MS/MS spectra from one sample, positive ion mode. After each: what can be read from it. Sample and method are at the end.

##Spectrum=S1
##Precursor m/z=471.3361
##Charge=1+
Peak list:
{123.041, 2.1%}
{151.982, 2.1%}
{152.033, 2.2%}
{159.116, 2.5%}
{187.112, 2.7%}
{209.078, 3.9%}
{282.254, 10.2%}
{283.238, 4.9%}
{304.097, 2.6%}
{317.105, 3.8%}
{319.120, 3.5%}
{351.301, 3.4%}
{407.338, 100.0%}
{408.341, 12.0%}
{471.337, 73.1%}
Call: Ranked ion formulas (unconfirmed): C24H47N4O3S+ (64% of fragment height). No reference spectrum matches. Retention time: 4.6 min.

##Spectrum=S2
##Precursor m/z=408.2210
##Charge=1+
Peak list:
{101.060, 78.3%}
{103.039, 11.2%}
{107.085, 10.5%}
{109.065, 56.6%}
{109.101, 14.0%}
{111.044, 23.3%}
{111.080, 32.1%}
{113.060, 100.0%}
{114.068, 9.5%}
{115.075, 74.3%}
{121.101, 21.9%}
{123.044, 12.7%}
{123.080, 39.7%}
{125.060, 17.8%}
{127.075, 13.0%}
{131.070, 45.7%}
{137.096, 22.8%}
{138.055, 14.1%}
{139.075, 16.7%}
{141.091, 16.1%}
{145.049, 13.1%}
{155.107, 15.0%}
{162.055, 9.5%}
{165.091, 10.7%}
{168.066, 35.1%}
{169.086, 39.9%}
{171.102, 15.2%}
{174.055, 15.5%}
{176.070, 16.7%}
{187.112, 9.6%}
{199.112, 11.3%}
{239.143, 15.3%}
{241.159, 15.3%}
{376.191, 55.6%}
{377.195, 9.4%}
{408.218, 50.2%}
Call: Ranked ion formulas (unconfirmed): C22H34NO4S+ (94% of fragment height); C18H34NO9+ (90% of fragment height). If right, neutral C22H33NO4S, [M+H]+. If C22H34NO4S+: assigned ions: 241.159 C17H21O+, 239.143 C17H19O+, 199.112 C14H15O+, 187.112 C13H15O+, 176.070 C10H10NO2+, 174.055 C10H8NO2+, 171.102 C9H15O3+, 169.086 C9H13O3+, 168.066 C8H10NO3+, 165.091 C10H13O2+, 162.055 C9H8NO2+, 155.107 C9H15O2+, 145.049 C6H9O4+, 141.091 C8H13O2+, 139.075 C8H11O2+, 138.055 C7H8NO2+, 137.096 C9H13O+, 131.070 C6H11O3+, 127.075 C7H11O2+, 125.060 C7H9O2+, 123.080 C8H11O+, 123.044 C7H7O2+, 121.101 C9H13+, 115.075 C6H11O2+, 113.060 C6H9O2+, 111.080 C7H11O+, 111.044 C6H7O2+, 109.101 C8H13+, 109.065 C7H9O+, 107.085 C8H11+, 103.039 C4H7O3+, 101.060 C5H9O2+. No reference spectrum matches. Retention time: 4.6 min.

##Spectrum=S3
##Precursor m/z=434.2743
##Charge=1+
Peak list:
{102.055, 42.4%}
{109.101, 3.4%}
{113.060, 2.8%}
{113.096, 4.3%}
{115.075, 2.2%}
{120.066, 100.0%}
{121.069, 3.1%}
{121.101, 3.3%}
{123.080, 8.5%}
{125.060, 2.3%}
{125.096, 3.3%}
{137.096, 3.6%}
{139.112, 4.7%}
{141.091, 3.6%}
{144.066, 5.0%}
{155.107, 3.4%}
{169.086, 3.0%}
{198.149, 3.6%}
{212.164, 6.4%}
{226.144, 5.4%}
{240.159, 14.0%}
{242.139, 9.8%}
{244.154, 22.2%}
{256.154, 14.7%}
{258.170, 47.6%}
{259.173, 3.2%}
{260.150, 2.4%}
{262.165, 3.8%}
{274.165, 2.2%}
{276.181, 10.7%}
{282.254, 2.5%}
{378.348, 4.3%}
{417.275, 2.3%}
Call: Ranked ion formulas (unconfirmed): C21H40NO8+ (97% of fragment height). If C21H40NO8+: main product ions: 276.181 C13H26NO5+, 258.170 C13H24NO4+, 256.154 C13H22NO4+, 244.154 C12H22NO4+, 242.139 C12H20NO4+, 240.159 C13H22NO3+, 226.144 C12H20NO3+, 212.164 C12H22NO2+, 139.112 C9H15O+, 123.080 C8H11O+, 113.096 C7H13O+. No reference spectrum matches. Retention time: 4.6 min.

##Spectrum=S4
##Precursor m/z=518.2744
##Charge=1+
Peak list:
{107.086, 21.1%} = C8H11+
{119.086, 15.0%} = C9H11+
{123.044, 25.5%} = C7H7O2+
{133.101, 15.3%} = C10H13+
{138.055, 26.8%} = C7H8NO2+
{157.101, 16.8%} = C12H13+
{159.081, 21.2%} = C11H11O+
{159.117, 44.4%} = C12H15+
{161.096, 21.1%} = C11H13O+
{166.050, 18.7%} = C8H8NO3+
{168.066, 44.1%} = C8H10NO3+
{173.096, 41.5%} = C12H13O+
{175.075, 24.2%} = C11H11O2+
{175.112, 48.1%} = C12H15O+
{176.071, 51.8%} = C10H10NO2+
{178.086, 46.7%} = C10H12NO2+
{185.096, 18.6%} = C13H13O+
{187.112, 29.4%} = C13H15O+
{190.086, 20.7%} = C11H12NO2+
{192.102, 100.0%} = C11H14NO2+
{194.081, 20.1%} = C10H12NO3+
{199.112, 19.9%} = C14H15O+
{203.106, 24.4%} = C13H15O2+
{204.065, 23.4%} = C11H10NO3+
{206.118, 36.1%} = C12H16NO2+
{208.097, 14.5%} = C11H14NO3+
{211.112, 14.1%} = C15H15O+
{218.081, 34.0%} = C12H12NO3+
{222.112, 35.1%} = C12H16NO3+
{228.102, 22.2%} = C14H14NO2+
{236.092, 16.5%} = C12H14NO4+
{250.107, 16.2%} = C13H16NO4+
{260.128, 14.6%} = C15H18NO3+
{286.143, 19.9%} = C17H20NO3+
{376.191, 17.5%}
{436.212, 15.4%} = C26H30NO5+
Call: Likely formula C28H39NO8 ([M+H]+, ion C28H40NO8+). Retention time: 4.7 min.

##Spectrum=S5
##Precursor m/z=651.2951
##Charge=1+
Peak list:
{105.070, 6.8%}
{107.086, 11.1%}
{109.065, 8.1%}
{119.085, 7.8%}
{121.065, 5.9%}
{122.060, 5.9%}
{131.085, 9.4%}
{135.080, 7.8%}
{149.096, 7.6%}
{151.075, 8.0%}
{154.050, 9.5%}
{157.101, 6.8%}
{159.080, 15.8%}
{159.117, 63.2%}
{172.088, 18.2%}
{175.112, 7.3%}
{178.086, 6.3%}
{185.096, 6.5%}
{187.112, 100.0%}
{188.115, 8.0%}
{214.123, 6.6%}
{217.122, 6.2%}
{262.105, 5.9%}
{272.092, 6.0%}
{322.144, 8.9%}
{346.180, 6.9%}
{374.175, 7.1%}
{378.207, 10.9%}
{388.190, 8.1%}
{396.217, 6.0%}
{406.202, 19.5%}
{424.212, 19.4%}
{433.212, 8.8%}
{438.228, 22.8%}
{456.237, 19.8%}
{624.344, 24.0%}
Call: Low-mass fragments fit 159.117 C12H15+, 157.101 C12H13+, 131.085 C10H11+, 119.085 C9H11+, 109.065 C7H9O+, 107.086 C8H11+, 105.070 C8H9+. Formula: undetermined. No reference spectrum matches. Retention time: 4.7 min.

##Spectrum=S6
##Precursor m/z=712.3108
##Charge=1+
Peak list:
{105.070, 5.3%} = C8H9+
{107.086, 11.2%} = C8H11+
{111.081, 4.2%} = C7H11O+
{121.065, 3.8%}
{122.060, 3.6%}
{130.050, 3.5%}
{131.086, 4.4%} = C10H11+
{133.065, 5.2%} = C9H9O+
{145.065, 4.1%} = C10H9O+
{145.101, 5.2%} = C11H13+
{154.050, 4.7%} = C7H8NO3+
{159.081, 9.5%} = C11H11O+
{159.117, 48.2%} = C12H15+
{169.101, 7.3%} = C13H13+
{172.088, 15.2%} = C12H12O+•
{178.086, 3.7%}
{185.096, 3.6%}
{187.112, 100.0%} = C13H15O+
{188.115, 8.8%}
{199.112, 4.9%} = C14H15O+
{298.249, 4.4%} = C16H32N3O2+
{322.144, 5.7%}
{340.155, 6.4%}
{346.180, 6.2%}
{348.145, 3.4%}
{360.196, 4.3%}
{364.191, 4.9%}
{374.176, 4.9%}
{378.206, 7.2%}
{392.185, 3.7%}
{396.218, 4.8%}
{406.201, 19.3%}
{420.216, 3.4%}
{424.211, 15.8%}
{438.228, 16.4%}
{456.238, 16.9%}
Call: Tentative composition C33H50N3O12S+. Retention time: 4.7 min.

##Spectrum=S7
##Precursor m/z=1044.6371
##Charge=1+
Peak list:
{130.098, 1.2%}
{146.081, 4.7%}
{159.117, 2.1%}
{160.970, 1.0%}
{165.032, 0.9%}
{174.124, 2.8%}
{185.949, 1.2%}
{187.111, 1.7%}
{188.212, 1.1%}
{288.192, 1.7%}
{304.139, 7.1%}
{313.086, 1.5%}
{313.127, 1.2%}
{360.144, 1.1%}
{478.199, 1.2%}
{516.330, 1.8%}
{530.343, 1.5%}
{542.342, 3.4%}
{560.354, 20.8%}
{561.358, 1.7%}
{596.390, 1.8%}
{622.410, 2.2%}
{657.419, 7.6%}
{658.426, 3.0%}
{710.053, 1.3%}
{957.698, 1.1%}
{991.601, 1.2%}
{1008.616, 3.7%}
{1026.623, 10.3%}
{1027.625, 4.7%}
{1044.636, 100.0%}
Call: Precursor loses H2O to 1026.623, 2 H2O to 1008.616. Low-mass fragments fit 159.117 C12H15+, 146.081 C6H12NO3+. Formula: undetermined. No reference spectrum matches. Retention time: 4.7 min.

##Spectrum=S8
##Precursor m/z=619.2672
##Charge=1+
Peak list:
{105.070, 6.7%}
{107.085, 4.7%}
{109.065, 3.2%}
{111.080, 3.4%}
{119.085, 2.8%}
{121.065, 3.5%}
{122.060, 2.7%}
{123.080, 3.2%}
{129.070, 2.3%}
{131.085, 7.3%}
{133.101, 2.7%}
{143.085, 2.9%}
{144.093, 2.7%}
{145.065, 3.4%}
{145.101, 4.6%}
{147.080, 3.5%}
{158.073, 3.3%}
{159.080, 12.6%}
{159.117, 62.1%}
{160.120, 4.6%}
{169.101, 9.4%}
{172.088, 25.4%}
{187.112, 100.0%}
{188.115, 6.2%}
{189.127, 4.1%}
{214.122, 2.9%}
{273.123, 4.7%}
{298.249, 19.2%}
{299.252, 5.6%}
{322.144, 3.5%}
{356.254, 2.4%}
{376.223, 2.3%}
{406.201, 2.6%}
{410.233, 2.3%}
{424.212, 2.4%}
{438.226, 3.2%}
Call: Low-mass fragments fit 169.101 C13H13+, 159.117 C12H15+, 131.085 C10H11+, 105.070 C8H9+. Formula: undetermined. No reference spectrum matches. Retention time: 4.7 min.

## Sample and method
Organism: Streptomyces sp.
Instrument: Q Exactive
Study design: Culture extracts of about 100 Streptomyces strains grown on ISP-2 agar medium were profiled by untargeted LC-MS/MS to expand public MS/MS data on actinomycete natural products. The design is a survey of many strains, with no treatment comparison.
Extract: methanol
Material: culture extract
Medium: ISP-2 agar
Time: 14 days
Method: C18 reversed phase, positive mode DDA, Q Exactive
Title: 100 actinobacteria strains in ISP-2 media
